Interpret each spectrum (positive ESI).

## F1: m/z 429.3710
M (4-15%): [205.1205 [C13H17O2+],203.1053 [C13H15O2+],179.1025,137.0958 [C9H13O+],187.1115 [C13H15O+],175.0757 [C11H11O2+],137.0600 [C8H9O2+],165.0550,233.1516 [C15H21O2+ (C14H28 lost)],219.1356]
S (15-50%): [167.0706,191.1067 [C12H15O2+],177.0890,149.0946,163.1111 [C11H15O+],166.0944,151.0753 [C9H11O2+]]
Vs (50-100%): [165.0904 [C10H13O2+]]
Interpretation: Ion formula probably C29H49O2+. Retention time: 661 s.
Structure candidates, most likely first: Cc1c(C)c2c(c(C)c1O)C=CC(C)(CCCC(C)CCCC(C)CCCC(C)C)O2 as [M+H]+ (0.30); Tocopherylquinone, CC1=C(C)C(=O)C(CCC(C)(O)CCCC(C)CCCC(C)CCCC(C)C)=C(C)C1=O as [M+H-H2O]+ (0.07); something else (0.63)

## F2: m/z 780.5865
W (0-4%): [780.5778,363.2824,639.5682,362.2755,164.0063,390.3052,392.2970]
M (4-15%): [146.9814,723.4933,599.5020 [C39H67O4+ (C6H16NO3P lost)],361.2721 [C23H37O3+],185.0775,389.3016 [C25H41O3+],600.4980 [C38H66NO4+ (C7H17O3P lost)],337.2725 [C21H37O3+],577.5145 [C37H69O4+],724.4890]
Vs (50-100%): [184.0729]
Interpretation: Ion formula probably C45H83NO7P+. A better scan would help confirm this. Retention time: 631 s.

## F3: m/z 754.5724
M (4-15%): [337.2717 [C21H37O3+],613.5536 [C41H73O3+ (C2H8NO4P lost)],611.5327,339.2846,391.2679,146.9808,338.2718,203.1767,697.4609,185.0828,362.2734,390.2829,418.3055 [C22H45NO4P+],307.2974 [C21H39O+],417.2869]
S (15-50%): [361.2689,363.2881 [C23H39O3+]]
Vs (50-100%): [184.0721]
Interpretation: Ion formula probably C43H81NO7P+. Retention time: 667 s.

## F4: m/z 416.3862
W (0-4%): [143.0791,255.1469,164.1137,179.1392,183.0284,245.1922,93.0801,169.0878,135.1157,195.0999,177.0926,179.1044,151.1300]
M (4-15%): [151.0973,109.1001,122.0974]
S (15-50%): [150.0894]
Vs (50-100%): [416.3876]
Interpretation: By mass alone: 135.1157 C10H15+, 109.1001 C8H13+. Retention time: 639 s.

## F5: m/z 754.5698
M (4-15%): [365.2996,363.2842,611.5295,392.2917,362.2709,107.0826,109.1038,125.0008,186.0824,367.3112,330.2719,307.3046,615.5681 [C41H75O3+ (C2H6NO4P lost)]]
S (15-50%): [337.2698,361.2710 [C23H37O3+],339.2888 [C21H39O3+],613.5524 [C41H73O3+ (C2H8NO4P lost)]]
Vs (50-100%): [184.0730]
Interpretation: Ion formula probably C43H81NO7P+. Retention time: 670 s.

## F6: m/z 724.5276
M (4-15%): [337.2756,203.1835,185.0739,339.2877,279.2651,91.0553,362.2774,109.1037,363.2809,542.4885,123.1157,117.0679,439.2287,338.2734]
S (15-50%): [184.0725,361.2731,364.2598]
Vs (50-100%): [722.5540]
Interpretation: Composition C41H75NO7P+; not identified further. Retention time: 668 s.

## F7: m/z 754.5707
M (4-15%): [392.2949 [C27H38NO+],613.5529 [C41H73O3+ (C2H8NO4P lost)],361.2702,203.1769,339.2908,337.2753,125.0016,362.2748,93.0696 [C7H9+],612.5180,121.1014 [C9H13+],123.0793 [C8H11O+],364.2938,307.2979 [C21H39O+],754.5644,614.5660]
S (15-50%): [363.2877 [C23H39O3+]]
Vs (50-100%): [184.0735]
Interpretation: Ion formula probably C43H81NO7P+. Retention time: 664 s.

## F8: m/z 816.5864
W (0-4%): [759.5291,207.9977,611.5417,814.6380,755.5029,146.9801,613.5532,86.0979,814.5754,761.5385,635.5325]
M (4-15%): [758.5166,633.5179,185.0757,634.5214]
S (15-50%): [757.5123 [C43H75NaO7P+ (C3H9N lost)],816.5842 [precursor]]
Vs (50-100%): [184.0726]
Interpretation: Ion formula probably C46H84NNaO7P+. Class: Glycerophospholipids. Retention time: 646 s.

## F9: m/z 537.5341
W (0-4%): [300.3076,310.3145,284.2830,254.2530,257.1678,135.0793,195.0950,85.0991,181.0829,282.3376,172.1104,192.0861,307.2747,147.0380]
M (4-15%): [299.3048 [C18H39N2O+]]
S (15-50%): [283.2811,281.2925]
Vs (50-100%): [282.2774 [C18H36NO+]]
Interpretation: [M+H]+ of C34H68N2O2; a weak lead is N-[2-(hexadecanoylamino)ethyl]hexadecanamide, CCCCCCCCCCCCCCCC(=O)NCCNC(=O)CCCCCCCCCCCCCCC or something close to it. A better scan would help confirm this. Retention time: 635 s.
Structure candidates for C34H68N2O2 [M+H]+, most likely first: N-[2-(hexadecanoylamino)ethyl]hexadecanamide, CCCCCCCCCCCCCCCC(=O)NCCNC(=O)CCCCCCCCCCCCCCC (0.59); something else (0.41)

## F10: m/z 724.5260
M (4-15%): [146.9821,135.1164 [C10H15+],185.0767,585.5228 [C39H69O3+ (C2H6NO4P lost)],279.2659 [C19H35O+],364.2604]
S (15-50%): [339.2884 [C21H39O3+],681.4799 [C39H70O7P+ (C2H5N lost)],543.4982,724.5164,667.4830,164.0065,95.0862 [C7H11+]]
Vs (50-100%): [184.0731,337.2741 [C21H37O3+],542.4900 [C36H64NO2+ (C5H11O5P lost)],666.4792,361.2717 [C23H37O3+]]
Interpretation: Ion formula probably C41H75NO7P+. Retention time: 640 s.

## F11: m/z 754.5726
M (4-15%): [146.9811,613.5594,307.2987 [C21H39O+],339.2848,362.2752,611.5336,185.0749,614.5535,264.2711,365.3096,392.2931,338.2748,107.0883,330.2819]
S (15-50%): [361.2723 [C23H37O3+],363.2910 [C26H37N+•],337.2740 [C21H37O3+]]
Vs (50-100%): [184.0723]
Interpretation: Ion formula probably C43H81NO7P+. Retention time: 658 s.

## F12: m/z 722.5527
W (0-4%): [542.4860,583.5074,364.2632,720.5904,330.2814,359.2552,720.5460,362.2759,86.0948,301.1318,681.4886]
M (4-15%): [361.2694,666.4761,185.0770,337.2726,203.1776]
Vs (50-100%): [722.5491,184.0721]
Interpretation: Candidate ion formulas, none certain: C40H77NNaO8+ 0.09. Retention time: 669 s.

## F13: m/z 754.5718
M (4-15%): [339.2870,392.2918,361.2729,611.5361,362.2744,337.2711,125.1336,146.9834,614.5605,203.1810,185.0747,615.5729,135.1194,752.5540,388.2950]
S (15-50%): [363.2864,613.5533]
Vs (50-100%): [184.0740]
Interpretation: Ion formula probably C43H81NO7P+. Retention time: 660 s.

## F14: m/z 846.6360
W (0-4%): [86.0957,788.5566,643.6123,790.5762,101.0598,784.5332,445.1171,645.6121]
M (4-15%): [787.5593 [C47H80O7P+ (C3H9N lost)],789.5736 [C47H82O7P+ (C3H7N lost)],185.0736,488.4860,846.6404 [precursor],844.6422,437.2080,506.4895 [C33H64NO2+],845.1123]
Vs (50-100%): [184.0730]
Interpretation: Probably PC O-42:7, C50H88NO7P, as [M+H]+. Retention time: 633 s.

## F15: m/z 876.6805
W (0-4%): [536.5002,872.6478,820.6214,518.4935,537.5052,538.5107,860.6404,506.4849,139.1380]
M (4-15%): [817.6053 [C49H86O7P+ (C3H9N lost)],818.6048 [C48H85NO7P+ (C4H10 lost)],185.0752,556.5173,815.5935,874.6721,819.6266]
S (15-50%): [876.6762]
Vs (50-100%): [184.0729]
Interpretation: Likely formula C52H94NO7P ([M+H]+, ion C52H95NO7P+). Retention time: 645 s.

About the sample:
Species: Homo sapiens
MS platform: maXis
Sample: method: Bruker maXis Impact II, C18 reversed-phase LC-MS/MS; clinical group: cystic fibrosis; material: sputum; extract: ethyl acetate and methanol
Dataset: Longitudinal CF Sputum Samples
Tags: Cystic Fibrosis
